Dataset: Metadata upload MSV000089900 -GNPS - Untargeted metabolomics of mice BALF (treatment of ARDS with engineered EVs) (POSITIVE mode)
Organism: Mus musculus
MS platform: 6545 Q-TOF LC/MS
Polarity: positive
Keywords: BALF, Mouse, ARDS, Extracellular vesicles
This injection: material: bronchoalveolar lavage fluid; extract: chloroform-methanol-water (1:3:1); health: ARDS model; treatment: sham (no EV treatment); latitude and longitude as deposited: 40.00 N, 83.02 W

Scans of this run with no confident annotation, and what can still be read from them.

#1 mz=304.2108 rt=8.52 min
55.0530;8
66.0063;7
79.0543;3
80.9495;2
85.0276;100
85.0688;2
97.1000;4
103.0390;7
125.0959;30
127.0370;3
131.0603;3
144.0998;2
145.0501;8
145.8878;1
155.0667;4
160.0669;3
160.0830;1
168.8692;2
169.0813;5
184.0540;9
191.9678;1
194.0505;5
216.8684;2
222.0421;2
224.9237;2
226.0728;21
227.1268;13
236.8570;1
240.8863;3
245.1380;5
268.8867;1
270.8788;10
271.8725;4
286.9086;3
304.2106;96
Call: Ranked ion formulas (unconfirmed): C15H30NO5+ (48% of fragment height). If C15H30NO5+: main product ions: 245.1380 C12H21O5+, 227.1268 C12H19O4+, 125.0959 C8H13O+, 103.0390 C4H7O3+, 97.1000 C7H13+, 85.0276 C4H5O2+, 55.0530 C4H7+.

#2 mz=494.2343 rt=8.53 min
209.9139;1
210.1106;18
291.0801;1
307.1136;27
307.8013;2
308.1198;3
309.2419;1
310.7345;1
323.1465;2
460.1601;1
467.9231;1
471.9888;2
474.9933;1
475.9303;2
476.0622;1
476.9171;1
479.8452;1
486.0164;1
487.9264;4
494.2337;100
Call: Ranked ion formulas (unconfirmed): C29H36NO4S+ (47% of fragment height).

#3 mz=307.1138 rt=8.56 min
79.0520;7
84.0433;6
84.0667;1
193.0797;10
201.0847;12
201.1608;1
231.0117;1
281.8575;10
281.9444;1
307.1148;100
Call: Best ion formula, uncertain: C14H20NaO6+. This ion alone may not settle the call.

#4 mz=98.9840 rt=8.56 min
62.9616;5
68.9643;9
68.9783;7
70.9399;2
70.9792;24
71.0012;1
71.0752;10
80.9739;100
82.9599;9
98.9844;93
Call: Likely inorganic or metal-containing ion.

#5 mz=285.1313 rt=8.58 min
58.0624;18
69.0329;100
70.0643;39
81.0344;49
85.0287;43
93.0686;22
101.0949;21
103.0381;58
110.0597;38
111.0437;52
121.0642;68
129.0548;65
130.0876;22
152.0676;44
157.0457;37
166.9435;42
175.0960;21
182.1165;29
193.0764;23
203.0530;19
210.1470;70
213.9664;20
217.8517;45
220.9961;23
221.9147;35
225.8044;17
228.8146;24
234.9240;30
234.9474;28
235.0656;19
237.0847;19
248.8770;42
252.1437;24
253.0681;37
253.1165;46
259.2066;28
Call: Unknown.

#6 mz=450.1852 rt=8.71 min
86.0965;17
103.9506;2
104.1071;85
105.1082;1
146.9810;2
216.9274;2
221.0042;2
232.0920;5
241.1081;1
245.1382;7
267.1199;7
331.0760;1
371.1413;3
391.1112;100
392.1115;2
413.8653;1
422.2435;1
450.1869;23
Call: Tentatively the lipid LPC 9:1;O2 (C17H34NO9P, [M+Na]+).
Peak assignments: 86.0965 = C5H12N+; 104.1071 = C5H14NO+; 245.1382 = C12H21O5+; 391.1112 = C14H25NaO9P+ (C3H9N lost); 450.1869 = C17H34NNaO9P+ (precursor)

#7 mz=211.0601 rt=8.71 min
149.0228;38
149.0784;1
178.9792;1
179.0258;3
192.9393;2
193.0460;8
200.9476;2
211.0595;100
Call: Ion C10H11O5+, likely [M+H]+ of C10H10O5; structure open. This scan alone may not settle the call.
Structure candidates for C10H10O5 [M+H]+, most likely first: 4-[(2-hydroxyethoxy)carbonyl]benzoic acid, O=C(O)c1ccc(C(=O)OCCO)cc1 0.11; something else 0.89
Peak assignments: 149.0228 = C8H5O3+ (C2H6O2 lost); 211.0595 = C10H11O5+ (precursor)

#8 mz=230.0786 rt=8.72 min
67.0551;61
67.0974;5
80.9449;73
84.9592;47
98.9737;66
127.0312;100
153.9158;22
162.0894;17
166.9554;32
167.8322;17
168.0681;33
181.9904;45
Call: Best ion formula, uncertain: C11H13NNaO3+. This ion alone may not settle the call. Much of the strong signal is not assigned to this ion.

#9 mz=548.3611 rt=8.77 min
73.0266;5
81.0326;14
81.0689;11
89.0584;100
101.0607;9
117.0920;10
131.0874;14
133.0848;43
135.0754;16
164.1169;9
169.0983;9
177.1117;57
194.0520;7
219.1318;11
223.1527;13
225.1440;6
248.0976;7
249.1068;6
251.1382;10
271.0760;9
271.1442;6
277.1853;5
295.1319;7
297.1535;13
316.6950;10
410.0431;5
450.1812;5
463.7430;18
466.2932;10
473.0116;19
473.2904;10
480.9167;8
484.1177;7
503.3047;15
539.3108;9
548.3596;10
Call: Best ion formula, uncertain: C24H54NO12+. This spectrum alone may not be enough to confirm it.
Peak assignments: 81.0326 = C5H5O+; 81.0689 = C6H9+; 89.0584 = C4H9O2+; 133.0848 = C6H13O3+; 177.1117 = C8H17O4+; 223.1527 = C10H23O5+; 297.1535 = C12H25O8+; 503.3047 = C22H47O12+ (C2H7N lost); 548.3596 = C24H54NO12+ (precursor)

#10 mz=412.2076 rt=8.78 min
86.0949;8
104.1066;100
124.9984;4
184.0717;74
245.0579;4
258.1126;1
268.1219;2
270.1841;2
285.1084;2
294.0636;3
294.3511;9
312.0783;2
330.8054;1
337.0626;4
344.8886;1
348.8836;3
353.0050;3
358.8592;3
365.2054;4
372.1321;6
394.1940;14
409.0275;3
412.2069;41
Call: Ranked ion formulas (unconfirmed): C19H30N3O7+ (54% of fragment height).

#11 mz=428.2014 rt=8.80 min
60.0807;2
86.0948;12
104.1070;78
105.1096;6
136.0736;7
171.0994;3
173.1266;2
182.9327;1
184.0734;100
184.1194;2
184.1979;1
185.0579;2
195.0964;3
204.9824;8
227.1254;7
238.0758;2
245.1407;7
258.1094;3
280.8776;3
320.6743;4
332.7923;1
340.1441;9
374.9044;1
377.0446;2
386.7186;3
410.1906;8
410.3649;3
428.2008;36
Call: Probably LPC 9:1;O2, C17H34NO9P, as [M+H]+.
Peak assignments: 104.1070 = C5H14NO+; 184.0734 = C5H15NO4P+; 227.1254 = C12H19O4+; 410.1906 = C17H33NO8P+ (H2O lost); 428.2008 = C17H35NO9P+ (precursor)

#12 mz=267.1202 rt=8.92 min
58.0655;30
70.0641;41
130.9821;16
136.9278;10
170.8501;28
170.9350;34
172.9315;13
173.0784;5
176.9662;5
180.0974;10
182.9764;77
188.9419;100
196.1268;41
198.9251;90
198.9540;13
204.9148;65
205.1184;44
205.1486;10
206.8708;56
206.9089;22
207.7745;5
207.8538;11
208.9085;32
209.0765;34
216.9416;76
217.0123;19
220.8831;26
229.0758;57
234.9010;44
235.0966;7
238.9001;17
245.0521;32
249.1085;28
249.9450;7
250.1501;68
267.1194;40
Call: Precursor loses H2O to 249.1085.

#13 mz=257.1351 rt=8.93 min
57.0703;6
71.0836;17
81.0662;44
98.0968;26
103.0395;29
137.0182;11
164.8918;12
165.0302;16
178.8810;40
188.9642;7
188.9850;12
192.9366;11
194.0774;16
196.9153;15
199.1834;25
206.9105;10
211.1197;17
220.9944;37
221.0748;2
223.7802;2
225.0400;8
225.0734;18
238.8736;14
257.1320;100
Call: Unknown.

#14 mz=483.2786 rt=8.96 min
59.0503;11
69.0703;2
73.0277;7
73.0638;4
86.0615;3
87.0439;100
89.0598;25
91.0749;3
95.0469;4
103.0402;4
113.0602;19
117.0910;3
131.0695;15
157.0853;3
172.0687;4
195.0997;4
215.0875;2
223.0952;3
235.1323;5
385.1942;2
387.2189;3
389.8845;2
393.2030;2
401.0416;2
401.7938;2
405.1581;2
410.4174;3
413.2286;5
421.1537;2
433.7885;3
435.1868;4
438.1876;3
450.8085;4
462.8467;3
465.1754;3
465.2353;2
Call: Ion C22H43O11+, likely [M+H]+ of C22H42O11; structure open.
Peak assignments: 73.0277 = C3H5O2+; 73.0638 = C4H9O+; 87.0439 = C4H7O2+; 89.0598 = C4H9O2+; 113.0602 = C6H9O2+; 131.0695 = C6H11O3+; 235.1323 = C14H19O3+

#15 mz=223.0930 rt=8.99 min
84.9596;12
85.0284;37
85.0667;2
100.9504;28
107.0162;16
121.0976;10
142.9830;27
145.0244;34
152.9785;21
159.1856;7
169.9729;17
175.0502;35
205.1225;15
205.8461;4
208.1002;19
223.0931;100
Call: No annotation.

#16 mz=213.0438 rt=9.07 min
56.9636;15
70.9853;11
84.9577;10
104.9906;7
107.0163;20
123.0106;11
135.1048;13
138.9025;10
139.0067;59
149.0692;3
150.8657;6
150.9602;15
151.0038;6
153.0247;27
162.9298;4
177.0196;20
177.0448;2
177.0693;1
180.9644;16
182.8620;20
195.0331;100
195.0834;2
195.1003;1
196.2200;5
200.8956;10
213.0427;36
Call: Precursor loses H2O to 195.0331. Ranked ion formulas (unconfirmed): C7H9N4O2S+ (34% of fragment height).
